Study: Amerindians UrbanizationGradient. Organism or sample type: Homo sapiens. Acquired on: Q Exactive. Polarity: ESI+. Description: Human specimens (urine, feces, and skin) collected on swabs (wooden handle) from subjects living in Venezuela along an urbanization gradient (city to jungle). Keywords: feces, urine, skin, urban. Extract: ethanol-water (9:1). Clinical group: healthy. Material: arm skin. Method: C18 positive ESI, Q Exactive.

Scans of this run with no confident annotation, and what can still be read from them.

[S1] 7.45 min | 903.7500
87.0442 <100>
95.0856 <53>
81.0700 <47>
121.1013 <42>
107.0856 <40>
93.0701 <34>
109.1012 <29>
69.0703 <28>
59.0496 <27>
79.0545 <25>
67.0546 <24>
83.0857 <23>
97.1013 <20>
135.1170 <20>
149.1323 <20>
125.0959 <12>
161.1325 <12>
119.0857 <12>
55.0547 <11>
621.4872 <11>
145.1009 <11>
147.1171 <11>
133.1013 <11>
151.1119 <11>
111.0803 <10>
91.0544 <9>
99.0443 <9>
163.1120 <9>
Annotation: Fragments with one fitting formula: 161.1325 C12H17+, 149.1323 C11H17+, 147.1171 C11H15+, 145.1009 C11H13+, 135.1170 C10H15+, 119.0857 C9H11+, 109.1012 C8H13+, 107.0856 C8H11+, 97.1013 C7H13+, 95.0856 C7H11+, 93.0701 C7H9+, 91.0544 C7H7+, 87.0442 C4H7O2+, 83.0857 C6H11+, 81.0700 C6H9+, 79.0545 C6H7+, 69.0703 C5H9+, 67.0546 C5H7+, 59.0496 C3H7O+, 55.0547 C4H7+.

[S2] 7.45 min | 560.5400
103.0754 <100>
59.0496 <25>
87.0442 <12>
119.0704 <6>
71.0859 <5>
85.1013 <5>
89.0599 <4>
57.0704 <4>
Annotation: Tentative formulas, best first: C37H70NO2+, score 0.88. Assuming C37H70NO2+: fragment formulas: 103.0754 C5H11O2+, 87.0442 C4H7O2+, 85.1013 C6H13+, 71.0859 C5H11+, 59.0496 C3H7O+, 57.0704 C4H9+.

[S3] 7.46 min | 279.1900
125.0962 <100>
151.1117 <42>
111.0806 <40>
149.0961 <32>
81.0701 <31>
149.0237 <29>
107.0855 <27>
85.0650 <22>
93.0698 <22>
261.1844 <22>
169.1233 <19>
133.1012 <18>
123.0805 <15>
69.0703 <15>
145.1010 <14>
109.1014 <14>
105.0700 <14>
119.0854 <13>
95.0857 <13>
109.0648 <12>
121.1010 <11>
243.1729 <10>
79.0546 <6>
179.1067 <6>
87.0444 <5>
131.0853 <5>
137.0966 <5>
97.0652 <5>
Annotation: Fragments with one fitting formula: 145.1010 C11H13+, 131.0853 C10H11+, 119.0854 C9H11+, 109.1014 C8H13+, 107.0855 C8H11+, 105.0700 C8H9+, 95.0857 C7H11+, 93.0698 C7H9+, 87.0444 C4H7O2+, 81.0701 C6H9+, 79.0546 C6H7+, 69.0703 C5H9+. Tentative formulas, best first: C12H27N2O5+, score 0.09.

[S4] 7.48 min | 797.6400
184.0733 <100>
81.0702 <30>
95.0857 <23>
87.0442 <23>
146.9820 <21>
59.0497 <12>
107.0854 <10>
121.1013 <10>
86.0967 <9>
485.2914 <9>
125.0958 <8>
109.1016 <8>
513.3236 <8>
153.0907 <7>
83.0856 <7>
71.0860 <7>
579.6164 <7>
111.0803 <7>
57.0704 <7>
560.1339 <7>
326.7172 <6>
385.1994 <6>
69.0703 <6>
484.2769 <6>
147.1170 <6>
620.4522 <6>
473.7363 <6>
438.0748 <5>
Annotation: Fragments with one fitting formula: 147.1170 C11H15+, 109.1016 C8H13+, 107.0854 C8H11+, 95.0857 C7H11+, 87.0442 C4H7O2+, 86.0967 C5H12N+, 83.0856 C6H11+, 81.0702 C6H9+, 71.0860 C5H11+, 69.0703 C5H9+, 59.0497 C3H7O+, 57.0704 C4H9+.

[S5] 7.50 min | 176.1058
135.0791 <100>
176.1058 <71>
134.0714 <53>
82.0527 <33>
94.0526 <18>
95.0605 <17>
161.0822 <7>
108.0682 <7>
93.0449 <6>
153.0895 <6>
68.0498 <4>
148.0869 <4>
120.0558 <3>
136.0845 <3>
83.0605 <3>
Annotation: Unassigned.

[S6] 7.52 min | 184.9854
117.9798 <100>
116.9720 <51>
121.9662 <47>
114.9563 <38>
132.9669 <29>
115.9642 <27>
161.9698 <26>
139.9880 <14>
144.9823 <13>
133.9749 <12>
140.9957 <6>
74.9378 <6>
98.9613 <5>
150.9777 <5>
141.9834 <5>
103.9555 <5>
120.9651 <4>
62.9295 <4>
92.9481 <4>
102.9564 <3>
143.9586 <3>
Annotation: Reads as inorganic or metal-containing ion.

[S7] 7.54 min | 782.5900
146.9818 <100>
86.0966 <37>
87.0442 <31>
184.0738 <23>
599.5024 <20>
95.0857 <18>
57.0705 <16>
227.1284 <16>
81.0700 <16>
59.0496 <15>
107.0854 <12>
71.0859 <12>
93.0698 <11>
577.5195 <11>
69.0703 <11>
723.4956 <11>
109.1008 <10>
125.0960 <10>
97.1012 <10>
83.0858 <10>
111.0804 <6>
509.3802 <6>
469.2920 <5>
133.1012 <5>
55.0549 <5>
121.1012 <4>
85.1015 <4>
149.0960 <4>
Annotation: Fragments with one fitting formula: 109.1008 C8H13+, 107.0854 C8H11+, 97.1012 C7H13+, 95.0857 C7H11+, 93.0698 C7H9+, 87.0442 C4H7O2+, 86.0966 C5H12N+, 83.0858 C6H11+, 81.0700 C6H9+, 71.0859 C5H11+, 69.0703 C5H9+, 59.0496 C3H7O+, 57.0705 C4H9+.

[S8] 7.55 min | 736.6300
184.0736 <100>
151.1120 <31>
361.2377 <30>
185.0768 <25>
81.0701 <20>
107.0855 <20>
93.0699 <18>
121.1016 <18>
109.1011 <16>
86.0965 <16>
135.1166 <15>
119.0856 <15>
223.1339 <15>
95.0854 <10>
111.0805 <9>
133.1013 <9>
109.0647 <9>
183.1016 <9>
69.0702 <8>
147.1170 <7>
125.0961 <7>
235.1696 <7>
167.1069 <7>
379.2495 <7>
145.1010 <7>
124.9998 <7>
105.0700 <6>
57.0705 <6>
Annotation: Fragments with one fitting formula: 147.1170 C11H15+, 145.1010 C11H13+, 135.1166 C10H15+, 119.0856 C9H11+, 109.1011 C8H13+, 107.0855 C8H11+, 105.0700 C8H9+, 95.0854 C7H11+, 93.0699 C7H9+, 86.0965 C5H12N+, 81.0701 C6H9+, 69.0702 C5H9+, 57.0705 C4H9+.
